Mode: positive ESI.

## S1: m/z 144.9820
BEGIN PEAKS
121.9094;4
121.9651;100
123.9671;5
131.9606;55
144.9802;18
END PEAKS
Reads as inorganic or metal-containing ion. It comes off at 10.4 min.

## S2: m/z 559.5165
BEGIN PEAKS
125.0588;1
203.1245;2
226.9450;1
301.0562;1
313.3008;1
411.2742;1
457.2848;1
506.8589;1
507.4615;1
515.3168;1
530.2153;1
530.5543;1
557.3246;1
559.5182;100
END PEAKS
Best ion formula, uncertain: C34H68N2NaO2+. This ion alone may not settle the call. It comes off at 10.4 min.

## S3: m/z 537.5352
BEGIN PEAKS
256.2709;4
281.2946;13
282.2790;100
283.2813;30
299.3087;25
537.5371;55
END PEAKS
Tentatively N-[2-(hexadecanoylamino)ethyl]hexadecanamide, CCCCCCCCCCCCCCCC(=O)NCCNC(=O)CCCCCCCCCCCCCCC or a related isomer (C34H68N2O2, [M+H]+). Class: Fatty Acyls. This scan alone may not settle the call. It comes off at 10.4 min.
Fragment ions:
281.2946 C18H37N2+
282.2790 C18H36NO+
537.5371 C34H69N2O2+ precursor
Candidates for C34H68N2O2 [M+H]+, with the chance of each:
N-[2-(hexadecanoylamino)ethyl]hexadecanamide, CCCCCCCCCCCCCCCC(=O)NCCNC(=O)CCCCCCCCCCCCCCC: 0.63
not listed: 0.37

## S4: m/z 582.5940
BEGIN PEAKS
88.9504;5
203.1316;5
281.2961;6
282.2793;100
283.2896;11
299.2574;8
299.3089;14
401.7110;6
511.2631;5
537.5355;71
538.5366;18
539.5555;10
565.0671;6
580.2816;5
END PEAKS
Tentatively N-[2-(hexadecanoylamino)ethyl]octadecanamide, CCCCCCCCCCCCCCCCCC(=O)NCCNC(=O)CCCCCCCCCCCCCCC or a related isomer (C36H72N2O2, [M+NH4]+). This scan alone may not settle the call. It comes off at 10.5 min.
Fragment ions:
282.2793 C18H36NO+
537.5355 C34H69N2O2+ (loss of C2H7N)
Candidates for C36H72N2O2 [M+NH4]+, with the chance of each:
N-[2-(hexadecanoylamino)ethyl]octadecanamide, CCCCCCCCCCCCCCCCCC(=O)NCCNC(=O)CCCCCCCCCCCCCCC: 0.67
not listed: 0.33

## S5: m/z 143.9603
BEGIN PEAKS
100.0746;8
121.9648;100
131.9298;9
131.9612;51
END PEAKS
Reads as inorganic or metal-containing ion. This scan alone may not settle the call. It comes off at 10.5 min.

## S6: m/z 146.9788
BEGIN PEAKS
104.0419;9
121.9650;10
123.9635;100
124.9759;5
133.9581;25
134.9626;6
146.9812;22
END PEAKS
Reads as inorganic or metal-containing ion. It comes off at 10.5 min.

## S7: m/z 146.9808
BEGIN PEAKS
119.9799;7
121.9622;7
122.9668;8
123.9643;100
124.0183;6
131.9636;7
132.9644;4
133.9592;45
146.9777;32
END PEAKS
Reads as inorganic or metal-containing ion. It comes off at 10.5 min.

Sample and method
Species: Homo sapiens
Instrument: maXis impact HD
Study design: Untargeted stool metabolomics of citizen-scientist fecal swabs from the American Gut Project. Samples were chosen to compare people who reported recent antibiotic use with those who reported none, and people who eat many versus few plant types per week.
Material: stool (fecal swab)
Extract: 90% ethanol-water
Method: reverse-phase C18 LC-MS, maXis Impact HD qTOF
Data set: American Gut Phase 1 - Metabolomics
